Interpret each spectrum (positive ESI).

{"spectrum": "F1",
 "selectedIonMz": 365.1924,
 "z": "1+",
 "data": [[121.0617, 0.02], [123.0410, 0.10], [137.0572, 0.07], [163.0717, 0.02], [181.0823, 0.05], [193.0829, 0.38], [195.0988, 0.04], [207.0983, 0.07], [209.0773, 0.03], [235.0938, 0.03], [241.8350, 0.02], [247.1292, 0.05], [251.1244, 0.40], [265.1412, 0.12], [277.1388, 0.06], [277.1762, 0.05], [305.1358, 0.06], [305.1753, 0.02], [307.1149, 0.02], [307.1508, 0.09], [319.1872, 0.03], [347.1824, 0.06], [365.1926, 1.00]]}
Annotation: Tentative composition C18H30NaO6+. RT = 6.3 min.
Peak assignments: m/z 365.1926 C18H30NaO6+ (precursor); m/z 347.1824 C18H28NaO5+ (H2O lost); m/z 319.1872 C17H28NaO4+ (CH2O2 lost); m/z 307.1508 C15H24NaO5+ (C3H6O lost); m/z 307.1149 C14H20NaO6+ (C4H10 lost); m/z 277.1762 C15H26NaO3+ (C3H4O3 lost); m/z 251.1244 C12H20NaO4+; m/z 247.1292 C13H20NaO3+; m/z 235.0938 C11H16NaO4+; m/z 209.0773 C9H14NaO4+; m/z 207.0983 C10H16NaO3+; m/z 195.0988 C9H16NaO3+; m/z 193.0829 C9H14NaO3+; m/z 181.0823 C8H14NaO3+; m/z 163.0717 C8H12NaO2+; m/z 137.0572 C6H10NaO2+; m/z 123.0410 C5H8NaO2+; m/z 121.0617 C6H10NaO+

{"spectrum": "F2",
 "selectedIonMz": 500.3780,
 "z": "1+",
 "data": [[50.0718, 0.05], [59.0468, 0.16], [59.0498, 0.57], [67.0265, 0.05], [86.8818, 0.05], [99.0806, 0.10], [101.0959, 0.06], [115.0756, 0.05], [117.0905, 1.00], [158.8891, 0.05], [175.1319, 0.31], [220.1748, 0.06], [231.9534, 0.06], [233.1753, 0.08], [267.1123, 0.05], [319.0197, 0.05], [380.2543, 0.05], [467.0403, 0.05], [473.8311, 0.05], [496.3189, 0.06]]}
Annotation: Tentatively PPG (8), CC(O)COC(C)COC(C)COC(C)COC(C)COC(C)COC(C)COC(C)CO or a related isomer (C24H50O9, [M+NH4]+). This scan alone may not settle the call. RT = 7.1 min.
Candidates for C24H50O9 [M+NH4]+, with the chance of each: PPG (8), CC(O)COC(C)COC(C)COC(C)COC(C)COC(C)COC(C)COC(C)CO: 17%; CC(O)COC(C)COC(C)COC(C)COCC(C)OCC(C)OCC(C)OCC(C)O: 3%; something else: 80%
Peak assignments: m/z 175.1319 C9H19O3+; m/z 117.0905 C6H13O2+; m/z 115.0756 C6H11O2+; m/z 101.0959 C6H13O+; m/z 99.0806 C6H11O+; m/z 59.0498 C3H7O+

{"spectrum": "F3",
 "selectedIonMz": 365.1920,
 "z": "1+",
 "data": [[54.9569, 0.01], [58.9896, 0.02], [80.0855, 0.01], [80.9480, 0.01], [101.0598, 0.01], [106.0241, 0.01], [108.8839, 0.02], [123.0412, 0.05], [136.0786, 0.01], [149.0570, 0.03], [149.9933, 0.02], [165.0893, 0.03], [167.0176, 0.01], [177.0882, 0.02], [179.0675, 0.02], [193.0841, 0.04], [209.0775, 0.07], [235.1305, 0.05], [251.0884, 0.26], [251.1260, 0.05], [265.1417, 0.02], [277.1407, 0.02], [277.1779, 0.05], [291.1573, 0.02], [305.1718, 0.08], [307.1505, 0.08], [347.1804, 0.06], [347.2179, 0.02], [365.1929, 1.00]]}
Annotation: C18H30NaO6+; most likely C18H30O6 as [M+Na]+. No structure assigned. RT = 6.9 min.
Peak assignments: m/z 365.1929 C18H30NaO6+ (precursor); m/z 347.1804 C18H28NaO5+ (H2O lost); m/z 307.1505 C15H24NaO5+ (C3H6O lost); m/z 305.1718 C16H26NaO4+ (C2H4O2 lost); m/z 291.1573 C17H23O4+ (CH7NaO2 lost); m/z 277.1779 C17H25O3+ (CH5NaO3 lost); m/z 277.1407 C14H22NaO4+ (C4H8O2 lost); m/z 265.1417 C15H21O4+; m/z 251.1260 C14H19O4+; m/z 251.0884 C11H16NaO5+; m/z 209.0775 C9H14NaO4+; m/z 193.0841 C11H13O3+; m/z 179.0675 C8H12NaO3+; m/z 177.0882 C9H14NaO2+; m/z 149.0570 C7H10NaO2+; m/z 123.0412 C5H8NaO2+; m/z 101.0598 C5H9O2+

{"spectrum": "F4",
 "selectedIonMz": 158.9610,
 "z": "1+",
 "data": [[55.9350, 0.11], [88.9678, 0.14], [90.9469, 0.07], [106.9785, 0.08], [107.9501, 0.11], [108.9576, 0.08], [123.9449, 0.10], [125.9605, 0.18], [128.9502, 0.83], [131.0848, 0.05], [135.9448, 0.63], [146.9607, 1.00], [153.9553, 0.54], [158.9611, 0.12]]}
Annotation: Reads as inorganic or metal-containing ion. RT = 7.0 min

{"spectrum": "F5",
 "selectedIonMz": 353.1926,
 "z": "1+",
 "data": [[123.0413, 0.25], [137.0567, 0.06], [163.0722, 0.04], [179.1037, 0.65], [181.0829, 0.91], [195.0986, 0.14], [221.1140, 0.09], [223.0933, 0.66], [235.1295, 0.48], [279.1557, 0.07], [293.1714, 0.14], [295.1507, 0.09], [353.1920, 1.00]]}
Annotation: C17H30NaO6+; most likely C17H30O6 as [M+Na]+. No structure assigned. RT = 6.2 min.
Peak assignments: m/z 353.1920 C17H30NaO6+ (precursor); m/z 295.1507 C14H24NaO5+ (C3H6O lost); m/z 293.1714 C15H26NaO4+ (C2H4O2 lost); m/z 279.1557 C14H24NaO4+ (C3H6O2 lost); m/z 235.1295 C12H20NaO3+; m/z 223.0933 C10H16NaO4+; m/z 221.1140 C11H18NaO3+; m/z 195.0986 C9H16NaO3+; m/z 181.0829 C8H14NaO3+; m/z 179.1037 C9H16NaO2+; m/z 163.0722 C8H12NaO2+; m/z 137.0567 C6H10NaO2+; m/z 123.0413 C5H8NaO2+

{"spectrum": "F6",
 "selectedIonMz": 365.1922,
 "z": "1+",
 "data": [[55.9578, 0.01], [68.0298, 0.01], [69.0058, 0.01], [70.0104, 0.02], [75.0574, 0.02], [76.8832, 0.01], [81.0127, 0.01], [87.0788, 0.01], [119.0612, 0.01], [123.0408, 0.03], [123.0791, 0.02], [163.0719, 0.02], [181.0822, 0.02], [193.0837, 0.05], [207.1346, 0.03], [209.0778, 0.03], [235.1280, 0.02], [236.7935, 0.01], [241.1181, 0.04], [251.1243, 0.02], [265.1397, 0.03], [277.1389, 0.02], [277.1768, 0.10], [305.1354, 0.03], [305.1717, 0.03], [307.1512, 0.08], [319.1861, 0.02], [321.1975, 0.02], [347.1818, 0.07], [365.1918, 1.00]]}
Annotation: C18H30NaO6+; most likely C18H30O6 as [M+Na]+. No structure assigned. RT = 6.7 min.
Peak assignments: m/z 365.1918 C18H30NaO6+ (precursor); m/z 347.1818 C18H28NaO5+ (H2O lost); m/z 319.1861 C17H28NaO4+ (CH2O2 lost); m/z 307.1512 C15H24NaO5+ (C3H6O lost); m/z 305.1717 C16H26NaO4+ (C2H4O2 lost); m/z 305.1354 C15H22NaO5+ (C3H8O lost); m/z 277.1768 C15H26NaO3+ (C3H4O3 lost); m/z 277.1389 C14H22NaO4+ (C4H8O2 lost); m/z 265.1397 C13H22NaO4+; m/z 251.1243 C12H20NaO4+; m/z 209.0778 C9H14NaO4+; m/z 207.1346 C11H20NaO2+; m/z 193.0837 C9H14NaO3+; m/z 181.0822 C8H14NaO3+; m/z 163.0719 C8H12NaO2+; m/z 123.0791 C8H11O+; m/z 123.0408 C5H8NaO2+

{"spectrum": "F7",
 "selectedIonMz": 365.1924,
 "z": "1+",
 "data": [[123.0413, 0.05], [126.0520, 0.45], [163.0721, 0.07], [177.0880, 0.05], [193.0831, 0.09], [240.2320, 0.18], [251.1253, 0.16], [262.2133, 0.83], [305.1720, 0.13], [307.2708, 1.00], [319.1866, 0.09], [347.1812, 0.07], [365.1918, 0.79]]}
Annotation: Tentative composition C18H30NaO6+. This scan alone may not settle the call. RT = 7.5 min

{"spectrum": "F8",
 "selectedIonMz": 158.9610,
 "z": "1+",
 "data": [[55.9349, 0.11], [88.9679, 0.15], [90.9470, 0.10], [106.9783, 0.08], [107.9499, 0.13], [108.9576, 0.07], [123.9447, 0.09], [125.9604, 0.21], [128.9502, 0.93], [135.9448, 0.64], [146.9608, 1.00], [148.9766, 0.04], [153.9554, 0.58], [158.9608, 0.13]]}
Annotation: Reads as inorganic or metal-containing ion. RT = 7.3 min

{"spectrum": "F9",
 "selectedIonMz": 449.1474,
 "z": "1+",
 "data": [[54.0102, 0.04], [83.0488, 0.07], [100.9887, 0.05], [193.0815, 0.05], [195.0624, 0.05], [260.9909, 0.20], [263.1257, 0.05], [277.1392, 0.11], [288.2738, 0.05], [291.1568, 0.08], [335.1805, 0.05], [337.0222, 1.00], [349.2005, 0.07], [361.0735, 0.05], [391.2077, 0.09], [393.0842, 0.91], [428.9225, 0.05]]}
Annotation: Tentative composition C19H31O8P2+. RT = 7.8 min.
Candidates for C19H30O8P2 [M+H]+, with the chance of each: CC(C)(C)c1ccc(OP2(=O)OCC3(COP(=O)(O)OC3)CO2)c(C(C)(C)C)c1: 51%; something else: 49%
Peak assignments: m/z 393.0842 C15H23O8P2+ (C4H8 lost); m/z 361.0735 C18H19O4P2+ (CH12O4 lost); m/z 337.0222 C11H15O8P2+; m/z 263.1257 C15H19O4+; m/z 260.9909 C5H11O8P2+; m/z 83.0488 C5H7O+

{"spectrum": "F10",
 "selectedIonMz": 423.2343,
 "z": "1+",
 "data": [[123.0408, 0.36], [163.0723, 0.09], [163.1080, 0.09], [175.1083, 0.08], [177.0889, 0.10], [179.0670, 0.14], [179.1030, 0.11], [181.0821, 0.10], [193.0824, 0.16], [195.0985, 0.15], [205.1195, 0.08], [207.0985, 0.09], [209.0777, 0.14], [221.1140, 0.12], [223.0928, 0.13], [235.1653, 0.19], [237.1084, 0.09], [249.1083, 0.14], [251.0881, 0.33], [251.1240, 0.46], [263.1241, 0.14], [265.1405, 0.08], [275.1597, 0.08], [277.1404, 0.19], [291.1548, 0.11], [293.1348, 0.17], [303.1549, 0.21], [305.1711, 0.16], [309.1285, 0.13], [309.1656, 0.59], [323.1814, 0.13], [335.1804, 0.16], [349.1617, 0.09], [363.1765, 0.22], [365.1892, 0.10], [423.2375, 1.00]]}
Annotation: Ranked ion formulas (unconfirmed): C21H36NaO7+, score 0.26. RT = 6.8 min

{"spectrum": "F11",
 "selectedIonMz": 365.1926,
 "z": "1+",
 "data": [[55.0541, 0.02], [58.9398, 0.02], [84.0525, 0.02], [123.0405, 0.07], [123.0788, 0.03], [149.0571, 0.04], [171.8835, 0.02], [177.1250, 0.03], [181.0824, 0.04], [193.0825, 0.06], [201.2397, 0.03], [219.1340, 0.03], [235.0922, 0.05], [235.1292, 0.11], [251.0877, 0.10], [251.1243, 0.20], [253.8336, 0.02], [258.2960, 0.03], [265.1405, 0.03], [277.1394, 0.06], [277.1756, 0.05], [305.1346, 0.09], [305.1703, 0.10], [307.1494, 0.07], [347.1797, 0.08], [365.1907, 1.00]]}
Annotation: C18H30NaO6+; most likely C18H30O6 as [M+Na]+. No structure assigned. RT = 7.0 min.
Peak assignments: m/z 365.1907 C18H30NaO6+ (precursor); m/z 307.1494 C15H24NaO5+ (C3H6O lost); m/z 305.1703 C16H26NaO4+ (C2H4O2 lost); m/z 305.1346 C15H22NaO5+ (C3H8O lost); m/z 277.1756 C15H26NaO3+ (C3H4O3 lost); m/z 277.1394 C14H22NaO4+ (C4H8O2 lost); m/z 265.1405 C13H22NaO4+; m/z 251.1243 C12H20NaO4+; m/z 251.0877 C11H16NaO5+; m/z 235.1292 C12H20NaO3+; m/z 235.0922 C11H16NaO4+; m/z 219.1340 C12H20NaO2+; m/z 193.0825 C9H14NaO3+; m/z 181.0824 C8H14NaO3+; m/z 177.1250 C10H18NaO+; m/z 149.0571 C7H10NaO2+; m/z 123.0405 C5H8NaO2+; m/z 55.0541 C4H7+

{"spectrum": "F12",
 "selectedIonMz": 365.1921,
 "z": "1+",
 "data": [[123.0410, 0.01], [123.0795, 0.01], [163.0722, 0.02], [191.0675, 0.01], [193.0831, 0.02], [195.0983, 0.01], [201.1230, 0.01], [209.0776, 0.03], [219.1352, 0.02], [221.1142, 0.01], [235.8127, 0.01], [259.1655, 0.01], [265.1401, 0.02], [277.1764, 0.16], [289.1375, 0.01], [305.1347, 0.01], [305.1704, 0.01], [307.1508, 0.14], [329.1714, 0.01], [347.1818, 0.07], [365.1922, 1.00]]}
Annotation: C18H30NaO6+; most likely C18H30O6 as [M+Na]+. No structure assigned. RT = 6.7 min.
Peak assignments: m/z 365.1922 C18H30NaO6+ (precursor); m/z 347.1818 C18H28NaO5+ (H2O lost); m/z 307.1508 C15H24NaO5+ (C3H6O lost); m/z 305.1704 C16H26NaO4+ (C2H4O2 lost); m/z 305.1347 C15H22NaO5+ (C3H8O lost); m/z 277.1764 C15H26NaO3+ (C3H4O3 lost); m/z 265.1401 C13H22NaO4+; m/z 259.1655 C15H24NaO2+; m/z 221.1142 C11H18NaO3+; m/z 219.1352 C12H20NaO2+; m/z 209.0776 C9H14NaO4+; m/z 195.0983 C9H16NaO3+; m/z 193.0831 C9H14NaO3+; m/z 191.0675 C9H12NaO3+; m/z 163.0722 C8H12NaO2+; m/z 123.0795 C8H11O+; m/z 123.0410 C5H8NaO2+

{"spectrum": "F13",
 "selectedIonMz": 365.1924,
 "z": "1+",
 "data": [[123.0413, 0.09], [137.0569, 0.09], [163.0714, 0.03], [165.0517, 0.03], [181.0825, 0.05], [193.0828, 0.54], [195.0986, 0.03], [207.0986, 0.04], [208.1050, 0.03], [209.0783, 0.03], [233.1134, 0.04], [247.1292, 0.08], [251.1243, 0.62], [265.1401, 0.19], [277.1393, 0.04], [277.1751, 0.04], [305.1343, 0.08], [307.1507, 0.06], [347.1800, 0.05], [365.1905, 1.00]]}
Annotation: Tentative composition C18H30NaO6+. RT = 6.3 min.
Peak assignments: m/z 365.1905 C18H30NaO6+ (precursor); m/z 307.1507 C15H24NaO5+ (C3H6O lost); m/z 305.1343 C15H22NaO5+ (C3H8O lost); m/z 277.1393 C14H22NaO4+ (C4H8O2 lost); m/z 265.1401 C13H22NaO4+; m/z 251.1243 C12H20NaO4+; m/z 247.1292 C13H20NaO3+; m/z 233.1134 C12H18NaO3+; m/z 209.0783 C9H14NaO4+; m/z 207.0986 C10H16NaO3+; m/z 195.0986 C9H16NaO3+; m/z 193.0828 C9H14NaO3+; m/z 181.0825 C8H14NaO3+; m/z 165.0517 C7H10NaO3+; m/z 163.0714 C8H12NaO2+; m/z 137.0569 C6H10NaO2+; m/z 123.0413 C5H8NaO2+

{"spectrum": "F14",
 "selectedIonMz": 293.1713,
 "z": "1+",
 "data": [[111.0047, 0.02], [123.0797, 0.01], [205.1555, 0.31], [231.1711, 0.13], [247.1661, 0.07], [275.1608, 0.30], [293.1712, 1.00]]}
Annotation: C15H26NaO4+; most likely C15H26O4 as [M+Na]+. No structure assigned. RT = 6.7 min.
Peak assignments: m/z 293.1712 C15H26NaO4+ (precursor); m/z 275.1608 C15H24NaO3+ (H2O lost); m/z 247.1661 C14H24NaO2+ (CH2O2 lost); m/z 231.1711 C14H24NaO+ (CH2O3 lost); m/z 205.1555 C12H22NaO+ (C3H4O3 lost); m/z 123.0797 C8H11O+; m/z 111.0047 C3H4NaO3+

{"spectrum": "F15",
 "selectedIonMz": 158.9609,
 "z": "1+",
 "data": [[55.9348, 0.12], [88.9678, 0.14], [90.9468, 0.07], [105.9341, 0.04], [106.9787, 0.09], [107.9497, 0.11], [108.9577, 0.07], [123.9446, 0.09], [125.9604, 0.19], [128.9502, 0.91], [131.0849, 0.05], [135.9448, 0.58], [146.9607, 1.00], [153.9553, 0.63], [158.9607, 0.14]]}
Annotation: Reads as inorganic or metal-containing ion. RT = 7.0 min

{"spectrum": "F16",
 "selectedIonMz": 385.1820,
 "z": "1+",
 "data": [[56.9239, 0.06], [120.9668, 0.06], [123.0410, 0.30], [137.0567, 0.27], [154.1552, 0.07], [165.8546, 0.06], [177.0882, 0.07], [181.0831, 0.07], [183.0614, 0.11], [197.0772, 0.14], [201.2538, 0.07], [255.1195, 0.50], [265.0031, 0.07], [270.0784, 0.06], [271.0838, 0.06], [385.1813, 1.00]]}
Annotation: C17H30NaO8+; most likely C17H30O8 as [M+Na]+. No structure assigned. RT = 6.5 min.
Peak assignments: m/z 385.1813 C17H30NaO8+ (precursor); m/z 255.1195 C11H20NaO5+; m/z 197.0772 C8H14NaO4+; m/z 183.0614 C7H12NaO4+; m/z 181.0831 C8H14NaO3+; m/z 177.0882 C9H14NaO2+; m/z 137.0567 C6H10NaO2+; m/z 123.0410 C5H8NaO2+

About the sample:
Instrument: LTQ Orbitrap Elite
Study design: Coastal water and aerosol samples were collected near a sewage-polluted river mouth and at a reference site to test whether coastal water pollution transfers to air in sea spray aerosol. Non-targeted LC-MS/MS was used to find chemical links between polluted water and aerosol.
Run type: standard
Material: sea spray aerosol on filter
Dataset: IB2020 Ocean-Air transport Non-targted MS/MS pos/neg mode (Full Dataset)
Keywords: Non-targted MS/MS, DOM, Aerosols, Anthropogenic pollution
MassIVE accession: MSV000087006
